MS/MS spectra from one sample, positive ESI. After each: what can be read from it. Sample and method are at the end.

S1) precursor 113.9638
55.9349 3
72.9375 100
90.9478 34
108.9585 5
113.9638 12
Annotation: Reads as iron adduct ion (FeC2H4NO+). RT = 2.9 min

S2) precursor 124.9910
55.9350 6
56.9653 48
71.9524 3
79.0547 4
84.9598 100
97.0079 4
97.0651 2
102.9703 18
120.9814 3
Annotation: Reads as inorganic or metal-containing ion. RT = 2.7 min

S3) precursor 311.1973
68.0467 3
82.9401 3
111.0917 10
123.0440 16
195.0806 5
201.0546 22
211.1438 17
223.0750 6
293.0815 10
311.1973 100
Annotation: Fragments with one fitting formula: 123.0440 C7H7O2+, 111.0917 C6H11N2+. RT = 2.2 min

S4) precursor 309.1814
55.0547 6 C4H7+
101.0599 16 C5H9O2+
129.9662 5
209.1291 30 C11H17N2O2+ loss of C5H8O2
256.3037 6
307.0695 7
309.1819 100 C16H25N2O4+ (precursor)
Annotation: Tentative composition C16H25N2O4+. RT = 2.3 min

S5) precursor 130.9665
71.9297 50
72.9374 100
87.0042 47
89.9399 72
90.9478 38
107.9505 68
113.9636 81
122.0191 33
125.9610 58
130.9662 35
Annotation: Reads as iron adduct ion (FeC2H5NO2+). RT = 2.6 min

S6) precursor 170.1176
56.9652 8
64.0836 6
89.0710 13
89.9896 7
109.0648 8 C7H9O+ loss of C2H7NO
110.0966 11 C7H12N+ loss of C2H4O2
120.0803 6 C8H10N+ loss of CH6O2
138.0914 100 C8H12NO+ loss of CH4O
152.0706 8
170.1175 28 C9H16NO2+ (precursor)
Annotation: C9H16NO2+; most likely C9H15NO2 as [M+H]+. No structure assigned. RT = 3.0 min

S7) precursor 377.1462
69.0338 13 C4H5O+
100.9397 6
101.0682 7
243.0876 100 C12H11N4O2+ loss of C5H10O4
270.9491 7
323.1969 7
343.7945 7
367.9498 7
377.1453 94 C17H21N4O6+ (precursor)
Annotation: [M+H]+ of C17H20N4O6; best candidate, uncertain: Riboflavin, Cc1cc2nc3c(=O)[nH]c(=O)nc-3n(CC(O)C(O)C(O)CO)c2cc1C. Class: Pteridines and derivatives. RT = 2.5 min.
Possible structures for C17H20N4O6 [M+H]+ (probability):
- Riboflavin, Cc1cc2nc3c(=O)[nH]c(=O)nc-3n(CC(O)C(O)C(O)CO)c2cc1C 0.66
- Cc1ccc2c(nc3c(=O)[nH]c(=O)nc-3n2CC(O)C(O)C(O)CO)c1C 0.06
- other 0.28

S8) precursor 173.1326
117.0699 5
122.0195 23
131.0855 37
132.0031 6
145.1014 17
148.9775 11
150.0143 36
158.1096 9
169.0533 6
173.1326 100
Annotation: The ion is C13H17+. A better scan would help confirm this. RT = 2.9 min

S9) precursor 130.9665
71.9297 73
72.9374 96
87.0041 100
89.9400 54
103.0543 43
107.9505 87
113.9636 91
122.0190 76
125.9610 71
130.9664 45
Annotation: Reads as iron adduct ion (FeC2H5NO2+). RT = 3.1 min

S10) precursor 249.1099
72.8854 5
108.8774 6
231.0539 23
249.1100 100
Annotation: Tentative composition C12H18NaO4+. RT = 2.6 min

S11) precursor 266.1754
64.0574 5
71.9254 4
100.0757 18 C5H10NO+ loss of C10H14O2
144.8293 4
169.0789 5
204.1393 8 C13H18NO+ loss of C2H6O2
210.1567 5
266.1750 100 C15H24NO3+ (precursor)
Annotation: C15H24NO3+; most likely C15H23NO3 as [M+H]+. No structure assigned. RT = 2.5 min.
Possible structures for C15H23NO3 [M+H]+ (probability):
- 1-(2,5-dimethylphenoxy)-3-morpholin-4-ylpropan-2-ol, Cc1ccc(C)c(OCC(O)CN2CCOCC2)c1 0.14
- other 0.86

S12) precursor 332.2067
55.0549 4 C4H7+
84.0810 4
100.0759 5 C5H10NO+
101.0597 8 C5H9O2+
137.0963 15 C9H13O+ loss of C7H17NO5
172.1341 5 C9H18NO2+ loss of C7H12O4
236.1651 12 C14H22NO2+ loss of C2H8O4
272.1857 100 C14H26NO4+ loss of C2H4O2
273.1868 5
332.2066 86 C16H30NO6+ (precursor)
Annotation: C16H30NO6+; most likely C16H29NO6 as [M+H]+. No structure assigned. RT = 2.7 min

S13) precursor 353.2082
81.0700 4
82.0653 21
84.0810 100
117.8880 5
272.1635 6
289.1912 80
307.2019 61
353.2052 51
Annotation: Ranked ion formulas (unconfirmed): C18H29N2O5+, score 0.53. The first would be C18H28N2O5 as [M+H]+. Assuming C18H29N2O5+: assigned ions: 307.2019 C17H27N2O3+, 289.1912 C17H25N2O2+, 84.0810 C5H10N+, 82.0653 C5H8N+. Losses from the precursor: CH2O2 to 307.2019, CH2O2 + H2O to 289.1912. RT = 2.8 min

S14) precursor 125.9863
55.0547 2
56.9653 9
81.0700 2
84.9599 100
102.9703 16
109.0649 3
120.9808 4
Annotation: Reads as calcium adduct ion (CaC3H4NO2+). RT = 2.2 min

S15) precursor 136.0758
67.0546 17 C5H7+ loss of C3H3NO
79.0545 11 C6H7+ loss of C2H3NO
81.0700 11 C6H9+ loss of C2HNO
91.0542 27 C7H7+ loss of CH3NO
93.0700 17 C7H9+ loss of HNCO
95.0492 12 C6H7O+ loss of C2H3N
107.0856 44
108.0809 12 C7H10N+ loss of CO
109.1013 8
136.0757 100 C8H10NO+ (precursor)
Annotation: The ion is C8H10NO+. RT = 2.8 min

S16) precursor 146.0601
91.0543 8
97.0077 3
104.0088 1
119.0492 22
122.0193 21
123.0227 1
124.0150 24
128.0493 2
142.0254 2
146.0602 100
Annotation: The ion is C9H8NO+. RT = 2.6 min

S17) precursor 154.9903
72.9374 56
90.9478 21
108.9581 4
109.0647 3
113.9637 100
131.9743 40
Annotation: Reads as inorganic or metal-containing ion. RT = 2.7 min

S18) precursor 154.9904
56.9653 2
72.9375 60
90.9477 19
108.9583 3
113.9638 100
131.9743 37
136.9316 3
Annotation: Reads as inorganic or metal-containing ion. RT = 2.2 min

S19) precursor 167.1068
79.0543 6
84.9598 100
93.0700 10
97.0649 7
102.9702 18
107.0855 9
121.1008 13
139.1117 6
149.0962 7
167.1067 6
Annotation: The ion is C10H15O2+. Some main peaks are unassigned, so the spectrum may be mixed. RT = 3.0 min

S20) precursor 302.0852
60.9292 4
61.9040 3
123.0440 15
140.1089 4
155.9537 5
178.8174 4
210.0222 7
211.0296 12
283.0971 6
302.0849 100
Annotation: Ranked ion formulas (unconfirmed): C16H16NO3S+, score 0.55. The first would be C16H15NO3S as [M+H]+. Assuming C16H16NO3S+: assigned ions: 210.0222 C9H8NO3S+, 123.0440 C7H7O2+. RT = 2.9 min

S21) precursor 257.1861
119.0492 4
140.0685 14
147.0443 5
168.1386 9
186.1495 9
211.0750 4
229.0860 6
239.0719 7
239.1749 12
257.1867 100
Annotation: Tentative composition C13H25N2O3+. A better scan would help confirm this. RT = 3.0 min

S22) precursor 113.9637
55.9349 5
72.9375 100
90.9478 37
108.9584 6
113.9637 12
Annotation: Reads as inorganic or metal-containing ion. RT = 2.1 min

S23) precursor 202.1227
59.9086 4
59.9596 5
70.0381 5
83.0631 5
145.1010 6 C11H13+ loss of C2H3NO
171.0377 5
174.0910 33 C11H12NO+ loss of C2H4
179.0367 11
202.1226 100 C13H16NO+ (precursor)
Annotation: C13H16NO+; most likely C13H15NO as [M+H]+. No structure assigned. RT = 3.0 min.
Possible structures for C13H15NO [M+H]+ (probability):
- 6-ethoxy-2,4-dimethylquinoline, CCOc1ccc2nc(C)cc(C)c2c1 0.20
- 3-ethoxy-1,8-dimethylisoquinoline, CCOc1cc2cccc(C)c2c(C)n1 0.07
- 2-ethoxy-4,8-dimethylquinoline, CCOc1cc(C)c2cccc(C)c2n1 0.05
- other 0.68

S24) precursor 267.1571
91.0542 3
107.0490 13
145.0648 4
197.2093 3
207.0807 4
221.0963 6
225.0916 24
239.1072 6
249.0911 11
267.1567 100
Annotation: The ion is C13H24NaO4+. This ion alone may not settle the call. RT = 3.0 min

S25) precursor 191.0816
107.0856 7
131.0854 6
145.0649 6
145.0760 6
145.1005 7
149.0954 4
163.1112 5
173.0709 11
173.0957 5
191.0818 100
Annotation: The ion is C10H11N2O2+. RT = 2.8 min

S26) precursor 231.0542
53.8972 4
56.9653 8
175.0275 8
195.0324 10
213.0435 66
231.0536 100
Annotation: Reads as metal adduct ion. RT = 2.7 min

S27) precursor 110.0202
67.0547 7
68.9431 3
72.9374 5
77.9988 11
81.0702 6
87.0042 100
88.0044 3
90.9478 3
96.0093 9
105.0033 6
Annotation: Reads as magnesium adduct ion (MgC2H4N3O+). A better scan would help confirm this. RT = 2.2 min

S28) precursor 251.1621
70.8968 7
193.0837 25 C9H14NaO3+ loss of C4H10
251.1616 100 C13H24NaO3+ (precursor)
Annotation: C13H24NaO3+; most likely C13H24O3 as [M+Na]+. No structure assigned. A better scan would help confirm this. RT = 2.7 min.
Possible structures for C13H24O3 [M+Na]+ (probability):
- menthyl lactate, CC1CCC(C(C)C)C(OC(=O)C(C)O)C1 0.24
- other 0.76

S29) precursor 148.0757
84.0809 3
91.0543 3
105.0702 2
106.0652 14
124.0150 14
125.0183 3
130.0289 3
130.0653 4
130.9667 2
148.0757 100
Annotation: The ion is C9H10NO+. RT = 2.9 min

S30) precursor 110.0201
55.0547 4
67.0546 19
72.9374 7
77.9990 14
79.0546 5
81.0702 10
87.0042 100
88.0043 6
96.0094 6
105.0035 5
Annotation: Reads as magnesium adduct ion (MgC2H4N3O+). A better scan would help confirm this. RT = 2.8 min

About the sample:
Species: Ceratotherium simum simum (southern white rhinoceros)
Mass spectrometer: Q Exactive
Sample: material: feces; method: C18 reverse phase, positive ESI, Q Exactive; sex: female; latitude and longitude as deposited: 32.88 N, 117.23 W; health: healthy; setting: zoo; extract: methanol-water (1:1)
Dataset: SD Zoo - Rhino fecal samples 2019
Keywords: Rhino, fecal
